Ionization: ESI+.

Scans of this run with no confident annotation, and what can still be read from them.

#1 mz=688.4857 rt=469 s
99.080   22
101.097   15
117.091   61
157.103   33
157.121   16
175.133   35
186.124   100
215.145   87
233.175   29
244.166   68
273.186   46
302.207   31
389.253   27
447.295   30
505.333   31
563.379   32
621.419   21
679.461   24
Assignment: Low-mass fragments fit 101.097 C6H13O+.

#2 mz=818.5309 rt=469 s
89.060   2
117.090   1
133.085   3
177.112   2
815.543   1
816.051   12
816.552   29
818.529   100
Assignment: Ion formula probably C46H77NO9P+. A better scan would help confirm this.

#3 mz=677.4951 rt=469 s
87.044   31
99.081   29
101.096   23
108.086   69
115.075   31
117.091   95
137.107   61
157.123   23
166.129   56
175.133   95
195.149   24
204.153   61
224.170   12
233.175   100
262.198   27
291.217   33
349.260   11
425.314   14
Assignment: Low-mass fragments fit 157.123 C9H17O2+, 137.107 C8H13N2+, 117.091 C6H13O2+, 101.096 C6H13O+, 99.081 C6H11O+, 87.044 C4H7O2+.

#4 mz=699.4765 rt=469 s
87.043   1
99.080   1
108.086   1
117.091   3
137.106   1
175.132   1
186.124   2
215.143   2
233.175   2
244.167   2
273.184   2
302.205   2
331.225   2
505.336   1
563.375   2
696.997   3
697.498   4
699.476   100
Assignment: Low-mass fragments fit 117.091 C6H13O2+, 99.080 C6H11O+, 87.043 C4H7O2+.

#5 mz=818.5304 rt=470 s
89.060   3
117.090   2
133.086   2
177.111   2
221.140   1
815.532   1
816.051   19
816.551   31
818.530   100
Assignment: Ion formula probably C46H77NO9P+. A better scan would help confirm this.

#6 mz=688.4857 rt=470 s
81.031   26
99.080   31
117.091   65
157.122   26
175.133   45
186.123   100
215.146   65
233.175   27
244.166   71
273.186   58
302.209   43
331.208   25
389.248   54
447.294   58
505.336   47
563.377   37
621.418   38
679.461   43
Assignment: Low-mass fragments fit 117.091 C6H13O2+, 99.080 C6H11O+.

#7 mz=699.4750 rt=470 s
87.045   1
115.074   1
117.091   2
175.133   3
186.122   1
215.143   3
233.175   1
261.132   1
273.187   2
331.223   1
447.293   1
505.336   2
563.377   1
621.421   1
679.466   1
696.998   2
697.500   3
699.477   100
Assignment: Low-mass fragments fit 87.045 C4H7O2+.

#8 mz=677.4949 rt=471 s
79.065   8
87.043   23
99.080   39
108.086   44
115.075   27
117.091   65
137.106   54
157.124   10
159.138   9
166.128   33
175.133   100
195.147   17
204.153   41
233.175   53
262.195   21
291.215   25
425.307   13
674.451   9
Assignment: Low-mass fragments fit 159.138 C9H19O2+, 117.091 C6H13O2+, 115.075 C6H11O2+, 99.080 C6H11O+, 87.043 C4H7O2+.
